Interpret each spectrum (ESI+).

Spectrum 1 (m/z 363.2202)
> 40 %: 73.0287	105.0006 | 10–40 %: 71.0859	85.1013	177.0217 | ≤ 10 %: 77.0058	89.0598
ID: Formula candidates: C18H35O5S+ (score 0.30, explains 100%). By mass alone: 89.0598 C4H9O2+, 85.1013 C6H13+, 73.0287 C3H5O2+, 71.0859 C5H11+. Retention time: 13.4 min.

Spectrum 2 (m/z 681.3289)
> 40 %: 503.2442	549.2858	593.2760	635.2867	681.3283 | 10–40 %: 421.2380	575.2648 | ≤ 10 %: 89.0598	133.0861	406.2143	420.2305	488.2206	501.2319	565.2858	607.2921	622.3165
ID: Precursor loses C2H6O to 635.2867, C5H8O4 to 549.2858. By mass alone: 89.0598 C4H9O2+. Retention time: 13.5 min.

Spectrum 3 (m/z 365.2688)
> 40 %: 107.0492 [C7H7O+]	109.1012 [C8H13+]	135.0804 [C9H11O+] | 10–40 %: 79.0544 [C6H7+]	81.0700 [C6H9+]	91.0542 [C7H7+]	93.0699 [C7H9+]	95.0856 [C7H11+]	105.0699 [C8H9+]	107.0856 [C8H11+]	119.0856 [C9H11+]	131.0856 [C10H11+]	137.0961 [C9H13O+]	145.1012 [C11H13+]	147.0804 [C10H11O+]	155.1067 [C9H15O2+]	173.1174 [C9H17O3+ (loss of C13H20O)]	183.1380 [C11H19O2+ (loss of C11H18O2)]	229.1799 [C13H25O3+ (loss of C9H12O)]	273.1847	291.2311 [C19H31O2+ (loss of C3H6O2)]	319.2268 [C20H31O3+ (loss of C2H6O)] | ≤ 10 %: 85.0649 [C5H9O+]	95.0492 [C6H7O+]	97.1012 [C7H13+]	117.0699 [C9H9+]	121.1011 [C9H13+]	161.0962 [C11H13O+]
ID: Ion C22H37O4+, likely [M+H]+ of C22H36O4; structure open. Retention time: 13.6 min.

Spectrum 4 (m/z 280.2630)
> 40 %: 81.0700 [C6H9+ (loss of C12H25NO)]	83.0856 [C6H11+ (loss of C12H23NO)]	95.0855 [C7H11+ (loss of C11H23NO)]	109.1012 [C8H13+ (loss of C10H21NO)]	245.2262 [C18H29+ (loss of H2O + NH3)]	263.2367 [C18H31O+ (loss of NH3)]	280.2635 [precursor] | 10–40 %: 79.0544 [C6H7+]	82.0733	91.0542 [C7H7+ (loss of C11H27NO)]	93.0699 [C7H9+ (loss of C11H25NO)]	96.0890	97.1012 [C7H13+ (loss of C11H21NO)]	100.0756 [C5H10NO+ (loss of C13H24)]	105.0698 [C8H9+ (loss of C10H25NO)]	107.0855 [C8H11+ (loss of C10H23NO)]	114.0914 [C6H12NO+ (loss of C12H22)]	119.0856 [C9H11+ (loss of C9H23NO)]	121.1013 [C9H13+ (loss of C9H21NO)]	123.1167 [C9H15+ (loss of C9H19NO)]	133.1012 [C10H13+ (loss of C8H21NO)]	135.1168 [C10H15+ (loss of C8H19NO)]	137.1327 [C10H17+ (loss of C8H17NO)]	147.1165 [C11H15+ (loss of C7H19NO)]	149.1326 [C11H17+ (loss of C7H17NO)]	161.1331	165.1639 [C12H21+ (loss of C6H13NO)]	175.1481
ID: Likely the lipid FA 18:2 amide (C18H33NO, [M+H]+). Retention time: 13.7 min.

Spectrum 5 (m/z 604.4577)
> 40 %: 604.4580 [precursor] | 10–40 %: 81.0701 [C6H9+]	95.0492 [C6H7O+]	586.4470 [C36H60NO5+ (loss of H2O)] | ≤ 10 %: 79.0544 [C6H7+]	83.0857 [C6H11+]	91.0542 [C7H7+]	93.0700 [C7H9+]	95.0856 [C7H11+]	97.1013 [C7H13+]	105.0700 [C8H9+]	107.0856 [C8H11+]	109.1014 [C8H13+]	119.0857 [C9H11+]	121.1010 [C9H13+]	125.0961 [C8H13O+]	133.1014 [C10H13+]	138.1278	145.1009 [C11H13+]	147.1167 [C11H15+]	182.1179 [C10H16NO2+]	275.2007 [C18H27O2+]	277.2165 [C18H29O2+]	292.2272 [C18H30NO2+]	294.2421 [C18H32NO2+]	310.2380 [C18H32NO3+]	312.2529 [C18H34NO3+]	447.3460 [C28H47O4+ (loss of C8H15NO2)]
ID: Ion formula probably C36H62NO6+. A better scan would help confirm this. Retention time: 13.9 min.

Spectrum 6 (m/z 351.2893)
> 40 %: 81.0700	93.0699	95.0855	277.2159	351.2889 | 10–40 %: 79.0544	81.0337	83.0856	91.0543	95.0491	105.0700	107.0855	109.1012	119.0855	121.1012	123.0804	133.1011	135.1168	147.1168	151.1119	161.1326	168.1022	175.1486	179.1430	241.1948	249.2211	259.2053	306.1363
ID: By mass alone: 161.1326 C12H17+, 151.1119 C10H15O+, 147.1168 C11H15+, 135.1168 C10H15+, 133.1011 C10H13+, 123.0804 C8H11O+, 121.1012 C9H13+, 119.0855 C9H11+, 109.1012 C8H13+, 107.0855 C8H11+, 105.0700 C8H9+, 95.0855 C7H11+, 95.0491 C6H7O+, 93.0699 C7H9+, 91.0543 C7H7+, 83.0856 C6H11+, 81.0700 C6H9+, 81.0337 C5H5O+, 79.0544 C6H7+. Retention time: 14.1 min.

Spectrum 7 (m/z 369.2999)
> 40 %: 93.0699 [C7H9+]	95.0855 [C7H11+]	277.2158 | 10–40 %: 79.0544 [C6H7+]	81.0700 [C6H9+]	83.0856 [C6H11+]	91.0543 [C7H7+]	95.0491 [C6H7O+]	97.1010 [C7H13+]	105.0699 [C8H9+]	107.0855 [C8H11+]	109.1012 [C8H13+]	119.0856 [C9H11+]	121.1011 [C9H13+]	125.0957 [C8H13O+]	133.1010 [C10H13+]	135.1169 [C10H15+]	137.0963 [C9H13O+]	139.1118 [C9H15O+]	147.1165 [C11H15+]	149.1327 [C11H17+]	151.1115 [C10H15O+]	161.1327 [C12H17+]	165.1271 [C11H17O+]	249.2207 [C17H29O+ (loss of C5H12O3)]	259.2055	323.2578 [C20H35O3+ (loss of C2H6O)] | ≤ 10 %: 97.0648 [C6H9O+]
ID: Ion formula probably C22H41O4+. A better scan would help confirm this. Retention time: 14.1 min.

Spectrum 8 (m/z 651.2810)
> 40 %: 573.2501 [C35H33N4O4+ (loss of C2H6O3)]	633.2680 [C37H37N4O6+ (loss of H2O)]	651.2818 [precursor] | 10–40 %: 81.0700 [C6H9+]	93.0700 [C7H9+]	95.0860 [C7H11+]	107.0853 [C8H11+]	119.0856 [C9H11+]	121.1010 [C9H13+]	277.2156 [C18H29O2+]	487.2120	545.2556 | ≤ 10 %: 79.0544 [C6H7+]	83.0855 [C6H11+]	91.0544 [C7H7+]	95.0487 [C6H7O+]	105.0698 [C8H9+]	106.9262	131.0855 [C10H11+]	135.1166 [C10H15+]	145.1012 [C11H13+]	147.1171 [C11H15+]	151.1121 [C10H15O+]	257.8765	299.9090	429.2009 [C23H29N2O6+]	499.2155	599.0190
ID: Ion C37H39N4O7+, likely [M+H]+ of C37H38N4O7; structure open. Likely class: Tetrapyrroles and derivatives. Retention time: 14.5 min.

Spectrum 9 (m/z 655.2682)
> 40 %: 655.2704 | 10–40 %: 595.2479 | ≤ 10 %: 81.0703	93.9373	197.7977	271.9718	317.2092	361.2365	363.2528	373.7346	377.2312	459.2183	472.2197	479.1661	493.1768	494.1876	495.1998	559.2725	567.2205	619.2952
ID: Formula candidates: C28H44N2NaO14+ (score 0.31, explains 82%). Precursor loses C2H4O2 to 595.2479. By mass alone: 81.0703 C6H9+. Retention time: 14.7 min.

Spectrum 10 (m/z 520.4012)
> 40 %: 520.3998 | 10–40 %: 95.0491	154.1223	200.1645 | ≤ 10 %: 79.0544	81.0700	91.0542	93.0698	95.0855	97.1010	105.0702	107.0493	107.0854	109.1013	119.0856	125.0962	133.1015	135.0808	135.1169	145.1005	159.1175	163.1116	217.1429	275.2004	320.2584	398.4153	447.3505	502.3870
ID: Formula candidates: C31H54NO5+ (score 0.85, explains 100%). The first would be C31H53NO5 as [M+H]+. If C31H54NO5+: fragments: 502.3870 C31H52NO4+, 320.2584 C20H34NO2+, 275.2004 C18H27O2+, 217.1429 C11H21O4+, 200.1645 C11H22NO2+, 163.1116 C11H15O+, 159.1175 C12H15+, 154.1223 C9H16NO+, 145.1005 C11H13+, 135.1169 C10H15+, 135.0808 C9H11O+, 133.1015 C10H13+, 125.0962 C8H13O+, 119.0856 C9H11+, 109.1013 C8H13+, 107.0854 C8H11+, 107.0493 C7H7O+, 105.0702 C8H9+, 97.1010 C7H13+, 95.0855 C7H11+, 95.0491 C6H7O+, 93.0698 C7H9+, 91.0542 C7H7+, 81.0700 C6H9+, 79.0544 C6H7+. Retention time: 14.7 min.

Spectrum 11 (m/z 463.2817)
> 40 %: 337.2722 [C21H37O3+ (loss of C2H7O4P)] | 10–40 %: 81.0699 [C6H9+]	95.0854 [C7H11+]	98.9841 [H4O4P+]	127.0153 [C2H8O4P+]	155.0105 [C3H8O5P+]	183.0419 [C5H12O5P+] | ≤ 10 %: 79.0544 [C6H7+]	83.0857 [C6H11+]	93.0698 [C7H9+]	107.0858 [C8H11+]	109.1012 [C8H13+]	119.0858 [C9H11+]	161.1327 [C12H17+]	180.9123	190.0049	212.2205	236.1425	406.0279	433.7994	440.6920
ID: Tentatively CCCCCC=CCC=CCCCCCCCC(=O)OCC(O)COP(=O)(O)OCC or a related isomer (C23H43O7P, [M+H]+). Likely class: Glycerophospholipids. Retention time: 14.8 min.
Possible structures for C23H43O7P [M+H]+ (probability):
  CCCCCC=CCC=CCCCCCCCC(=O)OCC(O)COP(=O)(O)OCC: 35%
  CCCCCC=CCC=CCCCCCCCC(=O)OC(CO)COP(=O)(O)OCC (in silico): 3%
  none of these: 62%

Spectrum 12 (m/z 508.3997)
> 40 %: 508.4001 [precursor] | 10–40 %: 81.0701 [C6H9+]	95.0855 [C7H11+]	109.1012 [C8H13+]	154.1230 [C9H16NO+]	186.1488 [C10H20NO2+]	277.2146 | ≤ 10 %: 79.0089	79.0543 [C6H7+]	82.0389	83.0858 [C6H11+]	85.1014 [C6H13+]	91.0539 [C7H7+]	93.0698 [C7H9+]	97.1013 [C7H13+]	105.0700 [C8H9+]	107.0856 [C8H11+]	125.0966 [C8H13O+]	165.1273 [C11H17O+]	179.1431 [C12H19O+]	200.1646 [C11H22NO2+]	390.0854	443.9323	450.9398	490.3844
ID: Ion formula probably C30H54NO5+. Retention time: 14.9 min.

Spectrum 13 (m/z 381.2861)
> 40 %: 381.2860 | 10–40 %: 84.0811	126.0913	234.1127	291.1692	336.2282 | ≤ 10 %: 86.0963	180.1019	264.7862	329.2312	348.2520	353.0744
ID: Formula candidates: C20H37N4O3+ (score 0.09, explains 56%). Precursor loses C2H7N to 336.2282. By mass alone: 126.0913 C7H12NO+, 86.0963 C5H12N+, 84.0811 C5H10N+. Retention time: 15.0 min.

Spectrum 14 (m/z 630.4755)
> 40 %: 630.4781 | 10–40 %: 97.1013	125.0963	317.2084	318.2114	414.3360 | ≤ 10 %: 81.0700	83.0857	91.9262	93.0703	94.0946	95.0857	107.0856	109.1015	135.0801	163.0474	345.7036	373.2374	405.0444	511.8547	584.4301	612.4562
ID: By mass alone: 125.0963 C8H13O+, 109.1015 C8H13+, 107.0856 C8H11+, 97.1013 C7H13+, 95.0857 C7H11+, 93.0703 C7H9+, 83.0857 C6H11+, 81.0700 C6H9+. Retention time: 15.0 min.

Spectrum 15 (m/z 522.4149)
> 40 %: 522.4156 [precursor] | 10–40 %: 109.1010 [C8H13+]	154.1225 [C9H16NO+]	200.1642 [C11H22NO2+] | ≤ 10 %: 79.0544 [C6H7+]	81.0701 [C6H9+]	83.0854 [C6H11+]	91.0542 [C7H7+]	93.0696 [C7H9+]	95.0490 [C6H7O+]	95.0856 [C7H11+]	97.1012 [C7H13+]	107.0854 [C8H11+]	125.0960 [C8H13O+]	165.1275 [C11H17O+]	217.1446	277.1609	277.2162 [C18H29O2+]	322.2737 [C20H36NO2+]	353.8042	447.8512	504.4092
ID: Ion formula probably C31H56NO5+. Retention time: 15.2 min.

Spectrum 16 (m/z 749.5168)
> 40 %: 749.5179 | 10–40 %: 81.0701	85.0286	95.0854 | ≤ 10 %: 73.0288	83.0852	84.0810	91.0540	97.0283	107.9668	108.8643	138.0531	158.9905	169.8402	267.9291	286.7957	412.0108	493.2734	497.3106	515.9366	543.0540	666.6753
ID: By mass alone: 97.0283 C5H5O2+, 95.0854 C7H11+, 91.0540 C7H7+, 85.0286 C4H5O2+, 84.0810 C5H10N+, 83.0852 C6H11+, 81.0701 C6H9+, 73.0288 C3H5O2+. Retention time: 15.5 min.

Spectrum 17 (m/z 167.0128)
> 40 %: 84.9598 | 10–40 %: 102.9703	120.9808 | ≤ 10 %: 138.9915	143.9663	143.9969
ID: Reads as inorganic or metal-containing ion. Retention time: 15.8 min.

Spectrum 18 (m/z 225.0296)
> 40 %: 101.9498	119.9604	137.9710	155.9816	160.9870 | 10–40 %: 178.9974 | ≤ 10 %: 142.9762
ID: Reads as inorganic or metal-containing ion. Retention time: 15.8 min.

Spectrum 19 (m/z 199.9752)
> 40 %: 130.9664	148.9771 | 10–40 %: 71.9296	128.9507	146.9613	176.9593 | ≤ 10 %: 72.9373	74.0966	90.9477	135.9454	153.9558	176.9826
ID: Reads as inorganic or metal-containing ion. Retention time: 15.8 min.

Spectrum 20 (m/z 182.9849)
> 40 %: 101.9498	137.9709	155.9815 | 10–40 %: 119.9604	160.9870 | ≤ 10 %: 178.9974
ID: Reads as inorganic or metal-containing ion. Retention time: 15.8 min.

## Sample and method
Source: Solanum lycopersicum
Instrument: Q Exactive
Study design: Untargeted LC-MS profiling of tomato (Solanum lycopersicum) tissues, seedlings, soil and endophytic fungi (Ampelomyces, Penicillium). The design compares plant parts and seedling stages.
Run details: method: Scherzo column, positive ESI, Q Exactive; material: Seedling; extract: methanol-water (1:1); time: 1 days post planting
Data set: Tomato Endophyte Positive Mode
Keywords: Tomato, Endophyte
Accession: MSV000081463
